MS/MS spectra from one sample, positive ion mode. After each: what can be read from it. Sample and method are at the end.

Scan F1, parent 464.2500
227.1277 100 C12H19O4+
139.0753 83 C8H11O2+
167.0702 57 C9H11O3+
245.1380 44 C12H21O5+
125.0961 36 C8H13O+
429.2107 34 C21H33O9+ (H2O + NH3 lost)
411.2001 28 C21H31O8+ (2 H2O + NH3 lost)
189.1119 28 C9H17O4+
241.1071 23 C12H17O5+
97.1012 19 C7H13+
107.0855 18 C8H11+
111.0803 17 C7H11O+
93.0698 16 C7H9+
121.0646 11 C8H9O+
ID: Best ion formula, uncertain: C21H38NO10+. Retention 170 s.

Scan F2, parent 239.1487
89.0597 100 C4H9O2+ (piece *CCOCCO)
133.0858 39 C6H13O3+ (piece *CCOCCOCCO)
73.0286 14 C3H5O2+
195.1228 9 C8H19O5+ (C2H4O lost)
239.1506 5 C10H23O6+ (precursor)
105.0334 5 C7H5O+
163.0757 5
177.1123 4 C8H17O4+ (piece *CCOCCOCCOCCO)
153.0909 4 C9H13O2+ (CH10O4 lost)
81.0699 4
109.0648 4
111.0802 4
119.0853 4
93.0699 4
ID: Likely pentaethylene glycol, OCCOCCOCCOCCOCCO (C10H22O6, [M+H]+). Likely class: Organooxygen compounds. Retention 167 s.
Candidates for C10H22O6 [M+H]+, with the chance of each: 83% pentaethylene glycol, OCCOCCOCCOCCOCCO; 17% other

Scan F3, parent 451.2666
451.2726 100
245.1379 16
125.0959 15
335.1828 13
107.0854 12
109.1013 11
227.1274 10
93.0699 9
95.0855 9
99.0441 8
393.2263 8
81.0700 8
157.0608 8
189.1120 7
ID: By mass alone: 157.0608 C6H9N2O3+, 109.1013 C8H13+, 107.0854 C8H11+, 99.0441 C5H7O2+, 95.0855 C7H11+, 93.0699 C7H9+, 81.0700 C6H9+. Formula: undetermined. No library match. Retention 173 s.

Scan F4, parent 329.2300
275.1999 100 C18H27O2+ (3 H2O lost)
107.0855 70 C8H11+
155.1066 32 C9H15O2+
189.1273 31
123.0803 30 C8H11O+
125.0961 30 C8H13O+
89.0597 30
127.1117 29 C8H15O+
211.1691 27 C13H23O2+
257.1897 23 C18H25O+ (H8O4 lost)
95.0855 23 C7H11+
293.2101 22 C18H29O3+ (2 H2O lost)
133.1010 20 C10H13+
147.1167 19 C11H15+
ID: Best ion formula, uncertain: C18H33O5+. A better scan would help confirm this. Retention 165 s.

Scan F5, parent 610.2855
281.1530 100 C19H21O2+
211.0752 36 C14H11O2+
305.1526 23 C21H21O2+
115.0389 19 C5H7O3+
347.1648 18
133.0495 14 C5H9O4+
97.0284 14 C5H5O2+
107.0492 12 C7H7O+
69.0338 10 C4H5O+
299.1639 10 C19H23O3+
87.0440 9 C4H7O2+
225.0909 9 C15H13O2+
282.1567 8
85.0285 8 C4H5O2+
ID: [M+NH4]+ of C30H40O12; a weak lead is Aceroside III, OCC1(O)COC(OCC2OC(OC3CCCCc4ccc(O)c(c4)Oc4ccc(cc4)CC3)C(O)C(O)C2O)C1O or something close to it. Retention 161 s.
Candidates for C30H40O12 [M+NH4]+, with the chance of each: 34% Aceroside III, OCC1(O)COC(OCC2OC(OC3CCCCc4ccc(O)c(c4)Oc4ccc(cc4)CC3)C(O)C(O)C2O)C1O; 13% OCC1(O)COC(OCC2OC(OC3CCCCc4ccc(O)c(c4)Oc4cccc(c4)CC3)C(O)C(O)C2O)C1O; 53% other

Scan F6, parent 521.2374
151.0389 100 C8H7O3+
133.1012 39 C10H13+
191.1427 19 C13H19O+
169.0492 19 C8H9O4+
137.0960 18 C9H13O+
89.0597 18 C4H9O2+
107.0854 14 C8H11+
135.0802 11 C9H11O+
125.0961 10 C8H13O+
99.0440 9 C5H7O2+
133.0861 9 C6H13O3+
95.0491 9 C6H7O+
295.0802 9 C14H15O7+
109.0649 8 C7H9O+
ID: Best ion formula, uncertain: C27H37O10+. Retention 164 s.

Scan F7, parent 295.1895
209.1171 100 C12H17O3+ (C5H10O lost)
277.2255 35
125.0596 26 C7H9O2+
127.1116 23 C8H15O+
95.0855 23 C7H11+
121.1011 22 C9H13+
163.1116 18 C11H15O+
107.0854 16 C8H11+
191.1066 15 C12H15O2+
81.0699 13 C6H9+
93.0698 13 C7H9+
71.0493 13 C4H7O+
277.1789 12 C17H25O3+ (H2O lost)
181.1221 12 C11H17O2+
ID: Ion C17H27O4+, likely [M+H]+ of C17H26O4; structure open. Retention 175 s.

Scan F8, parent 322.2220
95.0855 100 C7H11+
109.0646 85 C7H9O+
107.0854 79 C8H11+
93.0697 75 C7H9+
123.0805 73 C8H11O+
305.1753 71
125.0962 69 C8H13O+
81.0699 69 C6H9+
135.0804 63 C9H11O+
161.0961 60 C11H13O+
83.0492 58 C5H7O+
95.0490 57 C6H7O+
149.0961 56 C10H13O+
121.0645 55 C8H9O+
ID: Best ion formula, uncertain: C15H32NO6+. Retention 165 s.

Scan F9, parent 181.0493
181.0495 100 C9H9O4+ (precursor)
171.0651 21
163.0753 14
65.0389 9 C5H5+
85.0284 7 C4H5O2+ (C5H4O2 lost)
110.0362 5 C6H6O2+•
125.0597 4 C7H9O2+ (C2O2 lost)
67.0545 4 C5H7+
95.0491 4 C6H7O+ (C3H2O3 lost)
97.0648 4 C6H9O+ (C3O3 lost)
111.0440 4 C6H7O2+ (C3H2O2 lost)
142.0260 3 C6H6O4+•
121.1011 3
153.0546 3 C8H9O3+ (CO lost)
ID: [M+H-H2O]+ of C9H10O5; best candidate, uncertain: Syringic acid, COc1cc(C(=O)O)cc(OC)c1O. Retention 158 s.
Candidates for C9H10O5 [M+H-H2O]+, with the chance of each: 56% Syringic acid, COc1cc(C(=O)O)cc(OC)c1O; 5% 3-Hydroxy-4,5-dimethoxybenzoic acid, COc1cc(C(=O)O)cc(O)c1OC; 39% other

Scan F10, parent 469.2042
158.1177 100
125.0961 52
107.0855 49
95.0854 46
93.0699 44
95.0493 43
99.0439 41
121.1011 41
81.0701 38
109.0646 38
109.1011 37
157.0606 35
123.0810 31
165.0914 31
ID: By mass alone: 158.1177 C8H16NO2+, 157.0606 C6H9N2O3+, 123.0810 C8H11O+, 121.1011 C9H13+, 109.1011 C8H13+, 107.0855 C8H11+, 95.0854 C7H11+, 95.0493 C6H7O+, 93.0699 C7H9+, 81.0701 C6H9+. Ranked ion formulas (unconfirmed): C18H33N2O12+ 0.11. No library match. Retention 171 s.

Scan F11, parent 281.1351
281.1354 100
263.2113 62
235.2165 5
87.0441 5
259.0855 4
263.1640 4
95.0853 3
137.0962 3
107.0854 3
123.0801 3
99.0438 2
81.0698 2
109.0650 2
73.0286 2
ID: Best ion formula, uncertain: C13H22NaO5+. A better scan would help confirm this. Retention 177 s.

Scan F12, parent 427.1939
427.1924 100 C19H32NaO9+ (precursor)
301.1901 13
197.0783 12 C8H14NaO4+
267.1199 9 C12H20NaO5+
253.1037 8 C11H18NaO5+
183.0628 7 C7H12NaO4+
125.0960 7 C8H13O+
211.0940 6 C9H16NaO4+
99.0440 6 C5H7O2+
59.0495 5 C3H7O+
83.0855 5 C6H11+
111.0803 5 C7H11O+
302.1933 5
107.0856 5 C8H11+
ID: Best ion formula, uncertain: C19H32NaO9+. Retention 170 s.

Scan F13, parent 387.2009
83.0856 100 C6H11+
143.0703 61 C7H11O3+
111.0804 55 C7H11O+
125.0961 52 C8H13O+
175.0966 49 C8H15O4+
387.2021 47 C19H31O8+ (precursor)
69.0702 40 C5H9+
97.1012 40 C7H13+
213.1120 36 C11H17O4+
189.1120 30 C9H17O4+
55.0547 29 C4H7+
167.0703 28 C9H11O3+
137.0597 25 C8H9O2+
227.1277 23 C12H19O4+
ID: Ion C19H31O8+, likely [M+H]+ of C19H30O8; structure open. Retention 171 s.

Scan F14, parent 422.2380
227.1278 100 C12H19O4+
245.1381 95 C12H21O5+
217.1071 73 C10H17O5+
387.2012 72 C19H31O8+ (H2O + NH3 lost)
213.1121 70 C11H17O4+
189.1120 50 C9H17O4+
143.0703 50 C7H11O3+
125.0960 44 C8H13O+
231.1225 41 C11H19O5+
83.0856 37 C6H11+
175.0965 35 C8H15O4+
97.1012 26 C7H13+
111.0804 24 C7H11O+
199.0963 24 C10H15O4+
ID: Best ion formula, uncertain: C19H36NO9+. Retention 171 s.

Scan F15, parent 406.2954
371.2580 100 C24H35O3+ (H2O + NH3 lost)
353.2474 62 C24H33O2+ (2 H2O + NH3 lost)
406.2972 56 C24H40NO4+ (precursor)
361.1069 45
335.2366 21 C24H31O+ (H9NO3 lost)
109.1011 19 C8H13+
159.1168 15 C12H15+
59.0496 15 C3H7O+
255.0648 13
107.0854 13 C8H11+
99.0440 11 C5H7O2+
263.1630 11 C16H23O3+
372.2614 11
95.0854 11 C7H11+
ID: [M+NH4]+ of C24H36O4; a weak lead is 3,12-Diketocholanic acid, CC(CCC(=O)O)C1CCC2C3CCC4CC(=O)CCC4(C)C3CC(=O)C12C or something close to it. Likely class: Steroids and steroid derivatives. Retention 159 s.
Candidates for C24H36O4 [M+NH4]+, with the chance of each: 35% 3,12-Diketocholanic acid, CC(CCC(=O)O)C1CCC2C3CCC4CC(=O)CCC4(C)C3CC(=O)C12C; 12% 3beta-Hydroxy-11-oxo-5beta-chol-8-en-24-oic Acid, CC(CCC(=O)O)C1CCC2C3=C(C(=O)CC21C)C1(C)CCC(O)CC1CC3; 9% 3,7-Diketocholanic acid, CC(CCC(=O)O)C1CCC2C3C(=O)CC4CC(=O)CCC4(C)C3CCC12C; 4% CC(CCC(=O)O)C1CC(=O)C2=C3CCC4CC(O)CCC4(C)C3CCC21C; 4% 3,6-Diketocholanic acid, CC(CCC(=O)O)C1CCC2C3CC(=O)C4CC(=O)CCC4(C)C3CCC12C; 36% other

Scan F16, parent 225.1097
225.1103 100 C10H18NaO4+ (precursor)
207.1379 68
121.1009 53 C9H13+
149.0960 47 C10H13O+ (H5NaO3 lost)
99.0440 43 C5H7O2+
95.0854 38 C7H11+
81.0700 35 C6H9+
123.0803 34 C8H11O+
107.0853 34 C8H11+
95.0490 34 C6H7O+
119.0855 32 C9H11+
85.0285 31 C4H5O2+
109.0648 29 C7H9O+
93.0697 28 C7H9+
ID: Ion C10H18NaO4+, likely [M+Na]+ of C10H18O4; structure open. Retention 177 s.

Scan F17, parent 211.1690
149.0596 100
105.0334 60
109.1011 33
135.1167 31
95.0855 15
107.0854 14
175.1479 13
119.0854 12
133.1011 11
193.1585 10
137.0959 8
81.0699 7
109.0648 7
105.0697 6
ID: Ion C13H23O2+, likely [M+H]+ of C13H22O2; structure open. Retention 163 s.

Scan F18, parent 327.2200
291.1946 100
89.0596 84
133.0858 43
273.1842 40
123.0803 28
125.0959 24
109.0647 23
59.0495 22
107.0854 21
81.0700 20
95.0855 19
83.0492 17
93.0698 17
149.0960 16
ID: By mass alone: 107.0854 C8H11+, 95.0855 C7H11+, 93.0698 C7H9+, 89.0596 C4H9O2+, 83.0492 C5H7O+, 81.0700 C6H9+, 59.0495 C3H7O+. Formula: undetermined. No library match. Retention 161 s.

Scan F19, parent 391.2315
83.0856 100 C6H11+
373.2224 70 C19H33O7+ (H2O lost)
175.0964 70 C8H15O4+
125.0960 61 C8H13O+
111.0803 53 C7H11O+
97.1011 51 C7H13+
55.0547 35 C4H7+
231.1225 35 C11H19O5+
217.1432 33 C11H21O4+
149.0232 33 C8H5O3+
213.1120 31 C11H17O4+
245.1371 31 C12H21O5+
189.1120 27 C9H17O4+
157.0859 27 C8H13O3+
ID: Best ion formula, uncertain: C19H35O8+. Retention 174 s.

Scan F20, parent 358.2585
209.1171 100
295.1895 84 C17H27O4+ (C2H9NO lost)
277.1793 18 C17H25O3+ (C2H11NO2 lost)
95.0854 16 C7H11+
153.0908 15 C9H13O2+
81.0700 15 C6H9+
155.1064 14 C9H15O2+
127.1116 13 C8H15O+
99.0440 11 C5H7O2+
109.1012 11 C8H13+
163.1115 11 C11H15O+
107.0854 11 C8H11+
305.1735 11
93.0698 11 C7H9+
ID: Best ion formula, uncertain: C19H36NO5+. Retention 169 s.

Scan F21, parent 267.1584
207.1015 100 C12H15O3+ (C3H8O lost)
73.0286 17 C3H5O2+
183.1015 16 C10H15O3+ (C5H8O lost)
249.1119 15
89.0597 15
221.1174 9 C13H17O3+ (C2H6O lost)
161.0959 9 C11H13O+
165.0910 8 C10H13O2+
149.0961 7 C10H13O+
133.0859 7
208.1050 7
267.1572 6 C15H23O4+ (precursor)
121.1010 5 C9H13+
249.1486 5 C15H21O3+ (H2O lost)
ID: Ion C15H23O4+, likely [M+H]+ of C15H22O4; structure open. Retention 168 s.

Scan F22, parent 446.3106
160.0968 100 C7H14NO3+
142.0862 31 C7H12NO2+
446.3129 22 C23H44NO7+ (precursor)
260.1852 15 C13H26NO4+
101.0597 13 C5H9O2+
332.2062 13 C16H30NO6+
125.0961 11 C8H13O+
143.1066 9 C8H15O2+
107.0855 8 C8H11+
60.0448 8 C2H6NO+
99.0441 6 C5H7O2+
109.0648 5 C7H9O+
123.0805 5 C8H11O+
109.1011 4 C8H13+
ID: Best ion formula, uncertain: C23H44NO7+. Retention 166 s.
Candidates for C23H43NO7 [M+H]+, with the chance of each: 18% CCC1CCC(C)C(OC2C(C)CC(C)C(OC3OCC(C)(O)C(NC)C3O)C2O)O1; 82% other

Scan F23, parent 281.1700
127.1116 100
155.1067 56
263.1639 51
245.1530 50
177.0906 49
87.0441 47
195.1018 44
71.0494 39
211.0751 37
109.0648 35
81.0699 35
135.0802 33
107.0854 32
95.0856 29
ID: By mass alone: 109.0648 C7H9O+, 107.0854 C8H11+, 95.0856 C7H11+, 87.0441 C4H7O2+, 81.0699 C6H9+, 71.0494 C4H7O+. Formula: undetermined. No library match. Retention 168 s.

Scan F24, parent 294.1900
259.1531 100 C13H23O5+ (H2O + NH3 lost)
125.0960 95 C8H13O+
203.1275 79 C10H19O4+ (C3H9NO2 lost)
97.1011 44 C7H13+
107.0855 34 C8H11+
189.1119 29 C9H17O4+
227.1276 29 C12H19O4+ (CH9NO2 lost)
153.0908 24 C9H13O2+
135.0803 24 C9H11O+
93.0698 20 C7H9+
209.1173 18 C12H17O3+ (CH11NO3 lost)
81.0700 18 C6H9+
275.2002 16
95.0854 15 C7H11+
ID: Probably MG 10:1;O2, C13H24O6, as [M+NH4]+. Retention 165 s.

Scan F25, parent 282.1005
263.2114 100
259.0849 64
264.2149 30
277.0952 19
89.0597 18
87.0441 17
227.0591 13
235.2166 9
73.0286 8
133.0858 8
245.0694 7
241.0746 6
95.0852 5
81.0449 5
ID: By mass alone: 89.0597 C4H9O2+, 87.0441 C4H7O2+, 73.0286 C3H5O2+. Formula: undetermined. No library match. Retention 177 s.

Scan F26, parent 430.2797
125.0960 100 C8H13O+
99.0440 59 C5H7O2+
97.1011 58 C7H13+
189.1122 54 C9H17O4+
123.0803 49 C8H11O+
107.0855 48 C8H11+
287.1479 41 C14H23O6+
139.0752 39 C8H11O2+
127.0753 38 C7H11O2+
109.0647 38 C7H9O+
93.0699 34 C7H9+
95.0855 34 C7H11+
81.0700 32 C6H9+
377.2313 31 C22H33O5+ (2 H2O + NH3 lost)
ID: Ion C22H40NO7+, likely [M+NH4]+ of C22H36O7; structure open. Retention 166 s.

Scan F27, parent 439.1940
439.1909 100 C20H32NaO9+ (precursor)
127.0501 17
209.0782 15 C9H14NaO4+
195.0626 11 C8H12NaO4+
125.0961 7 C8H13O+
95.0855 5 C7H11+
107.0857 5 C8H11+
133.1011 5 C10H13+
265.1045 4 C12H18NaO5+
123.0804 4 C8H11O+
81.0701 4 C6H9+
109.0648 4 C7H9O+
149.0968 4 C10H13O+
99.0440 4 C5H7O2+
ID: Ion C20H32NaO9+, likely [M+Na]+ of C20H32O9; structure open. Retention 171 s.

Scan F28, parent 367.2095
367.2098 100 C20H31O6+ (precursor)
99.0440 19 C5H7O2+
107.0856 7 C8H11+
123.0415 7
348.2171 6
123.0804 6 C8H11O+
125.0961 6 C8H13O+
109.0645 6 C7H9O+
267.1566 6
180.1015 6
71.0494 6 C4H7O+
95.0492 6 C6H7O+
81.0700 6 C6H9+
95.0856 5 C7H11+
ID: Ion C20H31O6+, likely [M+H]+ of C20H30O6; structure open. A better scan would help confirm this. Retention 169 s.

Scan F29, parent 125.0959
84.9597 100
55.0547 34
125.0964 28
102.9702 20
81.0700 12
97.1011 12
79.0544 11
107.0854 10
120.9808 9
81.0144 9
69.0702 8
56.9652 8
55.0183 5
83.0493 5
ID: Ion C8H13O+, likely [M+H]+ of C8H12O; structure open. Retention 160 s.

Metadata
Source given for the study: environmental samples
MS platform: Q Exactive
Preparation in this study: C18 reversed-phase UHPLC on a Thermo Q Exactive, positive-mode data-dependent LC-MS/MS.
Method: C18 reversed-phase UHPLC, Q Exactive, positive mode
Dataset: EMP 500 Metabolomics
Keywords: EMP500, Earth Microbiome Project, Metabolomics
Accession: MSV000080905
